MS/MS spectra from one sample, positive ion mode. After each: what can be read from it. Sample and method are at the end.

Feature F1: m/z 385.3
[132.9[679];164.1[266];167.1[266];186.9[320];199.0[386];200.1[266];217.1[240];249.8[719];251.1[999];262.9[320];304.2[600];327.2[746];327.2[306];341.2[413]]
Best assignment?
Tentative composition C27H33N2+. Elutes at 10.6 min.

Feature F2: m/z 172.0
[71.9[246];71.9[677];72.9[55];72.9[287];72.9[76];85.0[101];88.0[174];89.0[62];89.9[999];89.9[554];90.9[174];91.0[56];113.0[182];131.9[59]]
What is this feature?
Likely inorganic or metal-containing ion. Elutes at 17.0 min.

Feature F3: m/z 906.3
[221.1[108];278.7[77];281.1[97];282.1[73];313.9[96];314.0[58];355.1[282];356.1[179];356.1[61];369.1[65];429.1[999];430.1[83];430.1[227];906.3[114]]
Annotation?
Tentative composition C38H52NO24+. Elutes at 15.6 min.

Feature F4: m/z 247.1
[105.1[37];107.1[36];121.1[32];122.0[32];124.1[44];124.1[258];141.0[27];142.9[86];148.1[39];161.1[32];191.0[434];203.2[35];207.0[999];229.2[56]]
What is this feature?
Likely siloxane background ion. Elutes at 13.7 min.

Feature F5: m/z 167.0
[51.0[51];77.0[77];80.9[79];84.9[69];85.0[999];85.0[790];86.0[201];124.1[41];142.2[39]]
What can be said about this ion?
Likely inorganic or metal-containing ion. Elutes at 19.9 min.

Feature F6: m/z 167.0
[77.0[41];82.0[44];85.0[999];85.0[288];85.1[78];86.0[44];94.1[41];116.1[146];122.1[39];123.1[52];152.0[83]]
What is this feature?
Likely inorganic or metal-containing ion. Elutes at 9.8 min.

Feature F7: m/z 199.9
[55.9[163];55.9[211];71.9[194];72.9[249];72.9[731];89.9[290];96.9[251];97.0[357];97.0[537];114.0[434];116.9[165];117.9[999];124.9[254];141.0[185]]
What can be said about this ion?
Likely inorganic or metal-containing ion. Elutes at 17.1 min.

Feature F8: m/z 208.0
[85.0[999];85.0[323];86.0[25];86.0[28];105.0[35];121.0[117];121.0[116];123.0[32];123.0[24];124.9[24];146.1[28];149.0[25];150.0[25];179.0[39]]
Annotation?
Likely inorganic or metal-containing ion. Elutes at 2.1 min.

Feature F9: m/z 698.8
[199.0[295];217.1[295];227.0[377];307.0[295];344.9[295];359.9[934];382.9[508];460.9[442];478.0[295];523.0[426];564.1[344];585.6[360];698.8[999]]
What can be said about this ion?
Likely inorganic or metal-containing ion. Elutes at 16.5 min.

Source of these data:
Source given for the study: cover crops
Preparation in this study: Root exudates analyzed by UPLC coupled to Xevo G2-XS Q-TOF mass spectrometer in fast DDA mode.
Run details: material: root exudate
Data set: CoverCrop RootExudates LCMS/MS DDA
Accession: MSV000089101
